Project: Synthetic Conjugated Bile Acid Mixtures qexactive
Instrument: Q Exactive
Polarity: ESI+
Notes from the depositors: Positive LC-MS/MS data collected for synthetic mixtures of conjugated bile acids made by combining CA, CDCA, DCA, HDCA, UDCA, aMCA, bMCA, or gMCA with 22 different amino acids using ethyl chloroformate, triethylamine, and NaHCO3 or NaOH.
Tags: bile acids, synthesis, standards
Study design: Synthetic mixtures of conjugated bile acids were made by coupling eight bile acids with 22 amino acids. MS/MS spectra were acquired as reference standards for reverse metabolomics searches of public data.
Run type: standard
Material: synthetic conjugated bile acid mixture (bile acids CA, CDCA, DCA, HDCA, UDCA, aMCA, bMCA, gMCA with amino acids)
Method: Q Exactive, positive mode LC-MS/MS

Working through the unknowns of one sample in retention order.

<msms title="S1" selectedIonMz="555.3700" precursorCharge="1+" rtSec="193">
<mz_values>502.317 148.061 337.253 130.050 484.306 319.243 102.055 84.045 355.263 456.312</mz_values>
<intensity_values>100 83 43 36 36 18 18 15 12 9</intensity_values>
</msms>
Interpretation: Fragments with one fitting formula: 148.061 C5H10NO4+, 130.050 C5H8NO3+, 102.055 C4H8NO2+, 84.045 C4H6NO+. No formula scored well. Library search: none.

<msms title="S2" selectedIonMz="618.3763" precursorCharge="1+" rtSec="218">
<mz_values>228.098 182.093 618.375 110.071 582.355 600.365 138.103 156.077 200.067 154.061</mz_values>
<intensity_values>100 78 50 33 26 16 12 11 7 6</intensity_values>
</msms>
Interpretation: Tentative composition C33H52N3O8+. Confidence 0.54.
Annotated peaks: 110.071: C5H8N3+ | 138.103: C7H12N3+ | 154.061: C6H8N3O2+ | 156.077: C6H10N3O2+ | 182.093: C8H12N3O2+ | 200.067: C7H10N3O4+ | 228.098: C9H14N3O4+ | 582.355: C33H48N3O6+ (2 H2O lost) | 600.365: C33H50N3O7+ (H2O lost) | 618.375: C33H52N3O8+ (precursor)

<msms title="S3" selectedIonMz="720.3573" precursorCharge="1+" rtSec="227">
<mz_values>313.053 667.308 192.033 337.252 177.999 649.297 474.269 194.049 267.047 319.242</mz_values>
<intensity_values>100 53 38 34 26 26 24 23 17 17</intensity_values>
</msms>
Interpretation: No formula scored well. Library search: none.
